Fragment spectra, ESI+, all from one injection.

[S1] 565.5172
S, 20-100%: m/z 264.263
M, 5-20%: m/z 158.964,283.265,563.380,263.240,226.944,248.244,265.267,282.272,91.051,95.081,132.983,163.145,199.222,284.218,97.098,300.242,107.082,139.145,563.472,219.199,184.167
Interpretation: Ion formula probably C36H69O4+. This ion alone may not settle the call. Much of the strong signal is not assigned to this ion. Retention time: 12.3 min.

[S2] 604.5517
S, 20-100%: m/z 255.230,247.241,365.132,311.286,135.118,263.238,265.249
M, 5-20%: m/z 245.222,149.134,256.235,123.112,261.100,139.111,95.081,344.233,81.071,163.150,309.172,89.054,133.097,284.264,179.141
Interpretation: By mass alone: 139.111 C9H15O+, 133.097 C5H13N2O2+. No formula scored well. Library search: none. Retention time: 12.4 min.

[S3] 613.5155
S, 20-100%: m/z 613.515 [precursor]
M, 5-20%: m/z 309.277 [C20H37O2+],610.514,303.226,333.274 [C20H38NaO2+],611.510,331.262,283.262 [C18H35O2+],311.293 [C20H39O2+],310.274
W, 0-5%: m/z 327.229 [C20H32NaO2+],248.240,332.265,304.232,337.098,265.251,267.251,247.240 [C18H31+],471.161,611.588,179.139 [C10H20NaO+],609.488
Interpretation: Ion C38H70NaO4+, likely [M+Na]+ of C38H70O4; structure open. Retention time: 12.5 min.
Ranked candidates for C38H70O4 [M+Na]+: 0.46 Polyoxyethylene dioleate, CCCCCCCCC=CCCCCCCCC(=O)OCCOC(=O)CCCCCCCC=CCCCCCCCC; 0.08 Coixenolide, CCCCCCC=CCCCCCCCCCC(=O)OC(C)C(C)OC(=O)CCCCCCCC=CCCCCCC; 0.46 not listed

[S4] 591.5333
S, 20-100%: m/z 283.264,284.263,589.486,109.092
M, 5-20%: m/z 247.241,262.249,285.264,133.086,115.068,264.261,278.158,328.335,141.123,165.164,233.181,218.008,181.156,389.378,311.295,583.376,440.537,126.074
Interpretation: Composition C38H71O4+; not identified further. Much of the strong signal is not assigned to this ion. Retention time: 12.7 min.

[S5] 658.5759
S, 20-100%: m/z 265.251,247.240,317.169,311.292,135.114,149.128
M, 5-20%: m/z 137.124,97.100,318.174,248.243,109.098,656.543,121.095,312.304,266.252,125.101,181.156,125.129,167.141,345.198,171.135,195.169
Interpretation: Ion formula probably C42H76NO4+. Retention time: 12.7 min.

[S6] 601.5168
S, 20-100%: m/z 255.232 [C16H31O2+],365.132,601.515 [precursor],283.260
M, 5-20%: m/z 261.102,158.961,105.023,291.181,366.133,189.165,144.084,204.204,94.070,95.080,287.159,262.142,318.206,234.117,207.138 [C13H19O2+],233.105,418.142,261.140
Interpretation: Ion formula probably C39H69O4+. This ion alone may not settle the call. Retention time: 12.9 min.

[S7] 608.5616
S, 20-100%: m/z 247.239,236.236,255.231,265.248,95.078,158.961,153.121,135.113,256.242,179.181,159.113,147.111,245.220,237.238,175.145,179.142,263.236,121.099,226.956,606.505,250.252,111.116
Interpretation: Ion formula probably C38H74NO4+. This ion alone may not settle the call. Much of the strong signal is not assigned to this ion. Retention time: 13.0 min.

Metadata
Species: Homo sapiens
Mass spectrometer: maXis
Study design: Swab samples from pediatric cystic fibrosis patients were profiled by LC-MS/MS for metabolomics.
Method: maXis LC-MS/MS
Clinical group: pediatric cystic fibrosis
Study: Pediatric CF samples
